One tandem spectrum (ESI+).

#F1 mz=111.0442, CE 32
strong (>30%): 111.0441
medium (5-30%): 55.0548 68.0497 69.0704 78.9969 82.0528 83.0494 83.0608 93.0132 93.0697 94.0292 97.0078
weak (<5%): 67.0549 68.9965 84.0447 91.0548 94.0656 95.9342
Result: Ion formula probably C6H7O2+. Another ion of the same compound would help confirm this. The spectrum may be mixed. Retention time: 4.3 min.

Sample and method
Organism: Homo sapiens
Acquired on: Thermo Q Exactive HF-X Orbitrap
Preparation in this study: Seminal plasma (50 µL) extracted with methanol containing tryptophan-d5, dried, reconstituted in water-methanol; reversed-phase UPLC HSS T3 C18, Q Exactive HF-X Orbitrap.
Run type: standard
Material: NIST SRM 1950 blood plasma
This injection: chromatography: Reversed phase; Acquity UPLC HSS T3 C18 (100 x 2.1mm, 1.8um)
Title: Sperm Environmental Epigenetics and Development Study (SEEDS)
